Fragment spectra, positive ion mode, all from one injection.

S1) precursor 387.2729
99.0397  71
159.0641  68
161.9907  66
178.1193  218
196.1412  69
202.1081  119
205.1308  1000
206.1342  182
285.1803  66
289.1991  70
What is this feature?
The ion is C20H36N4NaO2+. This scan alone may not settle the call. tR 4.0 min.
Peaks: m/z 159.0641 C6H8N4Na+; m/z 178.1193 C9H17NNaO+; m/z 196.1412 C8H19N3NaO+; m/z 205.1308 C10H18N2NaO+; m/z 285.1803 C17H26NaO2+

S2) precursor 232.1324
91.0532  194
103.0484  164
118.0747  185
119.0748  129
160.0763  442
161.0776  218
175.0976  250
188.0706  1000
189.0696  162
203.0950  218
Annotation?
[M+H]+ of C14H17NO2; best candidate, uncertain: 7-Diethylamino-4-methylcoumarin, CCN(CC)c1ccc2c(C)cc(=O)oc2c1. Class: Coumarins and derivatives. tR 5.9 min.
Peaks: m/z 91.0532 C7H7+; m/z 160.0763 C10H10NO+; m/z 188.0706 C11H10NO2+
Chance of each structure for C14H17NO2 [M+H]+: 7-Diethylamino-4-methylcoumarin, CCN(CC)c1ccc2c(C)cc(=O)oc2c1, p=0.56; 7-(diethylamino)-3-methylchromen-2-one, CCN(CC)c1ccc2cc(C)c(=O)oc2c1, p=0.08; none of these, p=0.36

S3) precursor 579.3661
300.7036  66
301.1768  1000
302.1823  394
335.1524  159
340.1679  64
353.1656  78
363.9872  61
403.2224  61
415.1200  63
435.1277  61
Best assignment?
Ion formula probably C34H52NaO6+. tR 6.6 min.
Peaks: m/z 403.2224 C25H32NaO3+

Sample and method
Mass spectrometer: maXis
Sample: run type: blank
Data set: 3D WinCF Tubes
Accession: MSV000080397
